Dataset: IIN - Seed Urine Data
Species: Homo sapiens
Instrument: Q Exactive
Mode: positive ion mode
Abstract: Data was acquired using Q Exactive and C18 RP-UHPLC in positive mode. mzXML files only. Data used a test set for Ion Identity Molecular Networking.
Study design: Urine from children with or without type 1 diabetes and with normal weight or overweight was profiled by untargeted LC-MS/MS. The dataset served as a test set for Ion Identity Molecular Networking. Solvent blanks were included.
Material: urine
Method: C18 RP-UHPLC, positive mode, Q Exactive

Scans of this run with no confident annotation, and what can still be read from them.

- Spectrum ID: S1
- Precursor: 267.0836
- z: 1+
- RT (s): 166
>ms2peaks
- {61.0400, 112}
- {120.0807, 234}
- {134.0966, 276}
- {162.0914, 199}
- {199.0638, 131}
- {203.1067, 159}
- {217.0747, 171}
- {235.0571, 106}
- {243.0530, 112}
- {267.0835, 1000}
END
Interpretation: Losses from the precursor: CH4O to 235.0571. Fragments with one fitting formula: 120.0807 C8H10N+.

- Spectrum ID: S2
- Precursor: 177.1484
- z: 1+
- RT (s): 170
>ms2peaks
- {57.0339, 40} C3H5O+ loss of C6H16O2
- {59.0496, 1000} C3H7O+ loss of C6H14O2
- {90.9477, 93}
- {98.9866, 57}
- {114.0372, 39}
- {114.0914, 61}
- {116.9972, 104}
- {119.0492, 39}
- {130.0654, 100}
- {135.0076, 171}
END
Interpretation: Likely formula C9H20O3 ([M+H]+, ion C9H21O3+).
Possible structures for C9H20O3 [M+H]+ (probability): 1,1,3-Triethoxypropane, CCOCCC(OCC)OCC (0.14); 1-(1-propan-2-yloxypropan-2-yloxy)propan-2-ol, CC(O)COC(C)COC(C)C (0.04); other (0.82)

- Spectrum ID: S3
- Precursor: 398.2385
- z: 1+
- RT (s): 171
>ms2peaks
- {59.0496, 1000} C3H7O+
- {70.0654, 296}
- {101.0961, 267} C6H13O+
- {114.0664, 312}
- {117.0910, 199} C6H13O2+
- {130.0652, 245}
- {177.1489, 987} C9H21O3+
- {205.1204, 394}
- {213.1234, 354}
- {223.1327, 331}
END
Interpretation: Best ion formula, uncertain: C17H36NO9+. A better scan would help confirm this.

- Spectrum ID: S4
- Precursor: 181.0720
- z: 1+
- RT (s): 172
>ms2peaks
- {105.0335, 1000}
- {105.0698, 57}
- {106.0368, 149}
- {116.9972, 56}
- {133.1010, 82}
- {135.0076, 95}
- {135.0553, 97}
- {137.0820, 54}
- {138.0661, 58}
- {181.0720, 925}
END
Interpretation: Ion formula C7H9N4O2+; adduct and structure open.

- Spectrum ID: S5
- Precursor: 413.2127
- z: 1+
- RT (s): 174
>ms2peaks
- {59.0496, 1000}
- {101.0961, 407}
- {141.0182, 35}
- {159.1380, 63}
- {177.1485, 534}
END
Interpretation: Fragments with one fitting formula: 159.1380 C9H19O2+, 101.0961 C6H13O+, 59.0496 C3H7O+.

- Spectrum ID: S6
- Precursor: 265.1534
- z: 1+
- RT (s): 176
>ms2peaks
- {59.0496, 466} C3H7O+
- {84.9598, 71}
- {103.0753, 77} C5H11O2+ loss of C9H10N2O
- {120.0807, 1000} C8H10N+ loss of C6H11NO3
- {130.0498, 81} C5H8NO3+ loss of C9H13N
- {131.0703, 263} C6H11O3+ loss of C8H10N2
- {144.9920, 127}
- {163.0026, 388}
- {165.0546, 245} C9H9O3+ loss of C5H12N2
- {223.0956, 67}
END
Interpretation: Best ion formula, uncertain: C14H21N2O3+. A better scan would help confirm this.
Possible structures for C14H20N2O3 [M+H]+ (probability): Phenylalanylvaline, CC(C)C(NC(=O)C(N)Cc1ccccc1)C(=O)O (0.17); other (0.83)

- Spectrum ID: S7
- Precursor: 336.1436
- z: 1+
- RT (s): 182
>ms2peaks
- {85.0285, 1000} C4H5O2+
- {86.0964, 284} C5H12N+
- {120.0807, 389} C8H10N+
- {125.0233, 350} C6H5O3+
- {175.0387, 64} C10H7O3+ loss of C7H15NO3
- {193.0494, 210} C10H9O4+ loss of C7H13NO2
- {223.1078, 77}
- {233.1648, 145}
- {277.0699, 139} C14H13O6+ loss of C3H9N
- {336.1436, 266} C17H22NO6+ (precursor)
END
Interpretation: Likely formula C17H21NO6 ([M+H]+, ion C17H22NO6+).
Possible structures for C17H21NO6 [M+H]+ (probability): C[N+](C)(C)CC(CC(=O)[O-])OC(=O)c1ccc(Cc2ccco2)o1 (in silico) (0.17); C[N+](C)(C)CC(CC(=O)[O-])OC(=O)C=CC=CC(=O)c1ccco1 (in silico) (0.03); other (0.80)

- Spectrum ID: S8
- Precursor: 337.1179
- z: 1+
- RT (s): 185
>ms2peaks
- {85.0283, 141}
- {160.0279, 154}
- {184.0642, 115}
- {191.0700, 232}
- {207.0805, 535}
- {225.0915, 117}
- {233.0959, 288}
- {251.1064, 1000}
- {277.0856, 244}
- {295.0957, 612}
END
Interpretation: Fragments with one fitting formula: 85.0283 C4H5O2+.

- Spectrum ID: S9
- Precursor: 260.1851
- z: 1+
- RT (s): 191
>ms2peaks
- {72.0810, 335} C4H10N+ loss of C9H16O4
- {119.0854, 518} C9H11+ loss of C4H15NO4
- {147.0804, 779} C10H11O+ loss of C3H15NO3
- {161.0960, 674} C11H13O+ loss of C2H13NO3
- {165.0910, 468} C10H13O2+ loss of C3H13NO2
- {179.1065, 447} C11H15O2+ loss of C2H11NO2
- {183.1015, 336} C10H15O3+ loss of C3H11NO
- {189.0909, 1000}
- {207.1016, 925}
- {225.1120, 698}
END
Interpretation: Best ion formula, uncertain: C13H26NO4+.

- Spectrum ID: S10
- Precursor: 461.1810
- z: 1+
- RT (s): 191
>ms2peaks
- {107.0490, 1000} C7H7O+
- {114.0661, 280}
- {133.0647, 396} C9H9O+
- {147.0803, 251} C10H11O+
- {159.0806, 241} C11H11O+
- {207.1014, 235} C12H15O3+
- {231.1379, 192} C15H19O2+
- {249.1482, 503} C15H21O3+
- {250.1517, 157}
- {267.1385, 409} C18H19O2+ loss of C6H10O7
END
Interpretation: Likely formula C24H28O9 ([M+H]+, ion C24H29O9+).

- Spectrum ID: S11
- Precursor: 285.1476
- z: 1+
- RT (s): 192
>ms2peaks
- {85.0285, 954} C4H5O2+
- {107.0491, 1000} C7H7O+ loss of C11H14O2
- {121.0648, 139} C8H9O+ loss of C10H12O2
- {130.0651, 329}
- {133.0646, 350} C9H9O+ loss of C9H12O2
- {147.0803, 217} C10H11O+ loss of C8H10O2
- {159.0804, 195} C11H11O+ loss of C7H10O2
- {165.0547, 159} C9H9O3+ loss of C9H12
- {207.1016, 326} C12H15O3+ loss of C6H6
- {227.1279, 187}
END
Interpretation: Best ion formula, uncertain: C18H21O3+.
Possible structures for C18H22O4 [M+H-H2O]+ (probability): Enterodiol, OCC(Cc1cccc(O)c1)C(CO)Cc1cccc(O)c1 (0.26); other (0.74)

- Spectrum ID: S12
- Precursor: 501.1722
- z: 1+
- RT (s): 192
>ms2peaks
- {61.0400, 48}
- {114.0661, 145}
- {141.0182, 45} C6H5O4+
- {151.0758, 103} C9H11O2+
- {165.0546, 55} C9H9O3+
- {212.0681, 150} C10H12O5+•
- {223.0970, 38}
- {324.1207, 113} C16H20O7+•
- {325.1406, 1000} C18H22NaO4+ loss of C6H8O6
- {326.1430, 59}
END
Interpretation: Best ion formula, uncertain: C24H30NaO10+.

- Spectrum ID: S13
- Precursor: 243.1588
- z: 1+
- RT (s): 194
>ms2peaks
- {67.0545, 474} C5H7+ loss of C8H16O4
- {81.0700, 847} C6H9+ loss of C7H14O4
- {109.1011, 804} C8H13+ loss of C5H10O4
- {123.1167, 354} C9H15+ loss of C4H8O4
- {133.1011, 783} C10H13+ loss of C3H10O4
- {144.0808, 1000}
- {151.1116, 352} C10H15O+ loss of C3H8O3
- {169.1223, 492} C10H17O2+ loss of C3H6O2
- {199.1329, 511} C11H19O3+ loss of C2H4O
- {243.1587, 522} C13H23O4+ (precursor)
END
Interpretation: Best ion formula, uncertain: C13H23O4+.

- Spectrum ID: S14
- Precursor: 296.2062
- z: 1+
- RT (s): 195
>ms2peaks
- {85.0284, 249} C4H5O2+
- {86.0965, 626}
- {109.1012, 415} C8H13+ loss of C5H17NO6
- {123.0805, 289} C8H11O+ loss of C5H19NO5
- {133.1011, 647} C10H13+ loss of C3H17NO6
- {141.1274, 219} C9H17O+ loss of C4H13NO5
- {151.0755, 215} C9H11O2+ loss of C4H19NO4
- {151.1117, 620} C10H15O+ loss of C3H15NO5
- {169.1222, 1000} C10H17O2+ loss of C3H13NO4
- {243.1587, 519} C13H23O4+ loss of 2 H2O + NH3
END
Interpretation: Best ion formula, uncertain: C13H30NO6+. This ion alone may not settle the call.

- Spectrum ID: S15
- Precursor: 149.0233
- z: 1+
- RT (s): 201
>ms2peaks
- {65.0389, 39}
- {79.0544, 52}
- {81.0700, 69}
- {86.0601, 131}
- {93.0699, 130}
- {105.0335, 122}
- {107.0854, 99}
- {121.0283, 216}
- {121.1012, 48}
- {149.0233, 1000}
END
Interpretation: Ion formula C8H5O3+; adduct and structure open.

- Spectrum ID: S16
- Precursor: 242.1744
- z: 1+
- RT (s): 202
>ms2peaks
- {71.0493, 298} C4H7O+ loss of C9H17NO2
- {76.0395, 393} C2H6NO2+ loss of C11H18O
- {93.0700, 368} C7H9+ loss of C6H15NO3
- {107.0855, 459} C8H11+ loss of C5H13NO3
- {121.1012, 333} C9H13+ loss of C4H11NO3
- {149.1324, 460} C11H17+ loss of C2H7NO3
- {178.9751, 417}
- {205.1589, 393}
- {223.1691, 1000}
- {242.1751, 316} C13H24NO3+ (precursor)
END
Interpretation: Ion formula C13H24NO3+; adduct and structure open.

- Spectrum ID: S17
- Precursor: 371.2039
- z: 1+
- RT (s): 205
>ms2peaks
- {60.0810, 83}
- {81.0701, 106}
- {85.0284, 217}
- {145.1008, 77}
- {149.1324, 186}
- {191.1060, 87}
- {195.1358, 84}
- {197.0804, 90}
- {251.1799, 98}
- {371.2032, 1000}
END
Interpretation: Fragments with one fitting formula: 149.1324 C11H17+, 145.1008 C11H13+, 85.0284 C4H5O2+, 81.0701 C6H9+, 60.0810 C3H10N+.

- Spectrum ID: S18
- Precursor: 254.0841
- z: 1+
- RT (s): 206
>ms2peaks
- {84.0444, 110} C4H6NO+ loss of C8H10O2S
- {91.0542, 1000} C7H7+ loss of C5H9NO3S
- {130.0498, 251} C5H8NO3+ loss of C7H8S
- {138.0548, 258} C7H8NO2+ loss of C5H8OS
- {149.0419, 151} C9H9S+ loss of C3H7NO3
- {152.9739, 49}
- {177.0296, 86}
- {194.1174, 443} C11H16NO2+ loss of COS
- {195.0478, 66} C10H11O2S+ loss of C2H5NO
- {212.0742, 56} C10H14NO2S+ loss of C2H2O
END
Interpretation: [M+H]+ of C12H15NO3S; best candidate, uncertain: Benzylmercapturic acid, CC(=O)NC(CSCc1ccccc1)C(=O)O.
Possible structures for C12H15NO3S [M+H]+ (probability): Benzylmercapturic acid, CC(=O)NC(CSCc1ccccc1)C(=O)O (0.59); other (0.41)

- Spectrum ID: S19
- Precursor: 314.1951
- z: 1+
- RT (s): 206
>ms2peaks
- {81.0700, 478} C6H9+
- {93.0699, 286} C7H9+
- {95.0854, 234} C7H11+
- {105.0698, 347} C8H9+
- {147.1168, 272} C11H15+ loss of C5H13NO5
- {149.0598, 1000} C9H9O2+ loss of C7H19NO3
- {149.1323, 263} C11H17+ loss of C5H11NO5
- {159.1169, 288} C12H15+ loss of C4H13NO5
- {161.1320, 240} C12H17+ loss of C4H11NO5
- {251.1275, 326} C14H19O4+ loss of C2H9NO
END
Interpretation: Best ion formula, uncertain: C16H28NO5+. This spectrum alone may not be enough to confirm it.

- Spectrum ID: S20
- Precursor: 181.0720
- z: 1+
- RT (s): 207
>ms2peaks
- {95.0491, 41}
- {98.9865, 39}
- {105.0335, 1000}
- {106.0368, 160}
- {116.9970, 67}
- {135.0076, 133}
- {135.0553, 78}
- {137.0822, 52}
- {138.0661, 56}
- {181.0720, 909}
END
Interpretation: Ion formula C7H9N4O2+; adduct and structure open.

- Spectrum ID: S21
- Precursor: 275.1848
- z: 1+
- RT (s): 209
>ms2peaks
- {81.0700, 198} C6H9+ loss of C8H18O5
- {93.0700, 206} C7H9+ loss of C7H18O5
- {95.0854, 276} C7H11+ loss of C7H16O5
- {119.0855, 207} C9H11+ loss of C5H16O5
- {123.0804, 190} C8H11O+ loss of C6H16O4
- {161.1324, 267} C12H17+ loss of C2H10O5
- {175.1482, 285} C13H19+ loss of CH8O5
- {185.1325, 201} C14H17+ loss of H10O5
- {203.1433, 430} C14H19O+ loss of H8O4
- {221.1537, 1000} C14H21O2+ loss of 3 H2O
END
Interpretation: Tentatively 7-hydroxytetradecanedioic acid, O=C(O)CCCCCCC(O)CCCCCC(=O)O or a related isomer (C14H26O5, [M+H]+).
Possible structures for C14H26O5 [M+H]+ (probability): 7-hydroxytetradecanedioic acid, O=C(O)CCCCCCC(O)CCCCCC(=O)O (0.20); 3-hydroxytetradecanedioic acid, O=C(O)CCCCCCCCCCC(O)CC(=O)O (0.06); 5-hydroxytetradecanedioic acid, O=C(O)CCCCCCCCC(O)CCCC(=O)O (0.05); other (0.69)

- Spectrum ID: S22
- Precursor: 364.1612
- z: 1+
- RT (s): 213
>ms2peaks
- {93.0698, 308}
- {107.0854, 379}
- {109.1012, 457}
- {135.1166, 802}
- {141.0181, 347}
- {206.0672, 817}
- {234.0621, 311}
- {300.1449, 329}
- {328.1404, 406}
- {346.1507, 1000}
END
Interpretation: Losses from the precursor: H2O to 346.1507, 2 H2O to 328.1404, CH2O2 + H2O to 300.1449. Fragments with one fitting formula: 135.1166 C10H15+, 109.1012 C8H13+, 107.0854 C8H11+, 93.0698 C7H9+.

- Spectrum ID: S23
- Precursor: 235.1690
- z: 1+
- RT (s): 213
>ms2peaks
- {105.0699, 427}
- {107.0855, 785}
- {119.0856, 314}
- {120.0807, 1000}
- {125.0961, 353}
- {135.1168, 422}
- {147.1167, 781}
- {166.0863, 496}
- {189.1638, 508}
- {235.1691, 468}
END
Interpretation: Losses from the precursor: CH2O2 to 189.1638. Fragments with one fitting formula: 147.1167 C11H15+, 135.1168 C10H15+, 125.0961 C8H13O+, 119.0856 C9H11+, 107.0855 C8H11+, 105.0699 C8H9+.

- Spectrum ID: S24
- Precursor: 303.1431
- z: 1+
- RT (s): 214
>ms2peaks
- {55.0547, 321} C4H7+
- {81.0700, 254} C6H9+
- {95.0855, 230} C7H11+
- {122.0272, 368}
- {129.0183, 1000} C5H5O4+ loss of C9H18O3
- {139.0027, 182}
- {157.0130, 427} C6H5O5+ loss of C8H18O2
- {180.1019, 544}
- {183.0650, 175} C9H11O4+ loss of C5H12O3
- {185.0813, 347} C9H13O4+ loss of C5H10O3
END
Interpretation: Likely formula C14H22O7 ([M+H]+, ion C14H23O7+). Likely class: Carboxylic acids and derivatives.

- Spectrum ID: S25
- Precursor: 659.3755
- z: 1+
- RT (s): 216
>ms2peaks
- {76.0396, 360} C2H6NO2+
- {209.1320, 101} C16H17+
- {227.1431, 105} C16H19O+
- {319.2415, 280} C24H31+
- {337.2522, 329} C24H33O+
- {412.2840, 1000}
- {413.2884, 121}
- {430.2956, 478} C26H40NO4+
- {448.3032, 85}
- {466.3147, 66} C26H44NO6+ loss of C6H11NO6
END
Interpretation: Best ion formula, uncertain: C32H55N2O12+.

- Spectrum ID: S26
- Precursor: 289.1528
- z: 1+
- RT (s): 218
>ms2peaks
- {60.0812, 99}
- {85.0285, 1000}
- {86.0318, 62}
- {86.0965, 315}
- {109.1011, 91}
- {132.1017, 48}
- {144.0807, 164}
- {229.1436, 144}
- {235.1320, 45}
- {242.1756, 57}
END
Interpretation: Fragments with one fitting formula: 144.0807 C10H10N+, 109.1011 C8H13+, 86.0965 C5H12N+, 85.0285 C4H5O2+, 60.0812 C3H10N+.

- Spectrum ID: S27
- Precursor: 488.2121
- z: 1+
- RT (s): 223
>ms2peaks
- {61.0400, 351}
- {231.1383, 337} C15H19O2+
- {253.1432, 224} C14H21O4+
- {259.1329, 401} C16H19O3+
- {269.1046, 176}
- {277.1434, 1000} C16H21O4+
- {287.1169, 335}
- {288.1196, 89}
- {311.1274, 121} C19H19O4+ loss of C3H15NO7
- {313.1971, 101}
END
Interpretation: Likely formula C22H30O11 ([M+NH4]+, ion C22H34NO11+).

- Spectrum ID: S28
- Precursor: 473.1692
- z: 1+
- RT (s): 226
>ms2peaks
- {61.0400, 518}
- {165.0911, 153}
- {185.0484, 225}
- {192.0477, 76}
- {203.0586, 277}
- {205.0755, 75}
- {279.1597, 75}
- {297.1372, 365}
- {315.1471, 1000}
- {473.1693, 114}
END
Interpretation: Losses from the precursor: C6H8O6 to 297.1372.

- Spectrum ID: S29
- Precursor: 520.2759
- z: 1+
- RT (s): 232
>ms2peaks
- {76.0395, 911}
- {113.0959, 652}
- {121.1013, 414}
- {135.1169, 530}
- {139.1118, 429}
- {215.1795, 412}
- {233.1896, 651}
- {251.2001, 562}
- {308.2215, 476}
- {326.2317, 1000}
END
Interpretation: Fragments with one fitting formula: 139.1118 C9H15O+, 135.1169 C10H15+, 121.1013 C9H13+, 113.0959 C7H13O+, 76.0395 C2H6NO2+. Formula candidates: C24H42NO11+ (96% of fragment height).

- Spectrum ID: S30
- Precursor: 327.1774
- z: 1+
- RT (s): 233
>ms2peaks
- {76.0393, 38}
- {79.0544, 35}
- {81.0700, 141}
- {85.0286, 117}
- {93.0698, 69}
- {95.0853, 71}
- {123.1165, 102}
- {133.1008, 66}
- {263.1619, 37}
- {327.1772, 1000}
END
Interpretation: Losses from the precursor: CH2O2 + H2O to 263.1619. Fragments with one fitting formula: 133.1008 C10H13+, 123.1165 C9H15+, 95.0853 C7H11+, 93.0698 C7H9+, 85.0286 C4H5O2+, 81.0700 C6H9+, 79.0544 C6H7+, 76.0393 C2H6NO2+.

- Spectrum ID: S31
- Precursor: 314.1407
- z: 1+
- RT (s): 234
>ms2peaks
- {76.0217, 121} C2H6NS+
- {85.0285, 771} C4H5O2+
- {86.0318, 257}
- {118.0322, 126} C4H8NOS+ loss of C9H17NaO3
- {122.0270, 1000} C3H8NO2S+ loss of C10H17NaO2
- {146.0269, 104} C5H8NO2S+ loss of C8H17NaO2
- {149.0598, 138} C9H9O2+ loss of C4H16NNaO2S
- {151.1117, 472} C10H15O+ loss of C3H10NNaO3S
- {164.0376, 790} C5H10NO3S+ loss of C8H15NaO
- {314.1397, 126} C13H25NNaO4S+ (precursor)
END
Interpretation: Best ion formula, uncertain: C13H25NNaO4S+. This ion alone may not settle the call.

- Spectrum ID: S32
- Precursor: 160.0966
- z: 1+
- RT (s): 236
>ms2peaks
- {57.0704, 543} C4H9+ loss of C3H5NO3
- {72.0811, 396} C4H10N+ loss of C3H4O3
- {76.0395, 521} C2H6NO2+ loss of C5H8O
- {98.0601, 503} C5H8NO+ loss of C2H6O2
- {100.0756, 820} C5H10NO+ loss of C2H4O2
- {114.1278, 398}
- {132.9694, 1000}
- {142.0862, 740} C7H12NO2+ loss of H2O
- {150.9800, 734}
- {160.0970, 396} C7H14NO3+ (precursor)
END
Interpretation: Likely formula C7H13NO3 ([M+H]+, ion C7H14NO3+).
Possible structures for C7H13NO3 [M+H]+ (probability): Gly-C5:0, CCCCC(=O)NCC(=O)O (0.07); Isovalerylglycine, CC(C)CC(=O)NCC(=O)O (0.04); 2-methylbutyrylglycine, CCC(C)C(=O)NCC(=O)O (0.03); other (0.86)

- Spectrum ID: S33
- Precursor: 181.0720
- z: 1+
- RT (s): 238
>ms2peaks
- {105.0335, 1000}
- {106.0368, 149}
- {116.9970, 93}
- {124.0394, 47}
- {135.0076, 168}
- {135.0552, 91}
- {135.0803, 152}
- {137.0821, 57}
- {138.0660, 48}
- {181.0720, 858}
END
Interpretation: Likely formula C7H8N4O2 ([M+H]+, ion C7H9N4O2+).

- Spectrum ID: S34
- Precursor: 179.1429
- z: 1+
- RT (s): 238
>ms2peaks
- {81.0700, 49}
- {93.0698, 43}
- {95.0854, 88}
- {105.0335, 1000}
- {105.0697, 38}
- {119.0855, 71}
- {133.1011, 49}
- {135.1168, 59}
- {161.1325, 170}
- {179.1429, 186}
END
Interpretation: Ion formula C12H19O+; adduct and structure open. Much of the strong signal is not assigned to this ion.
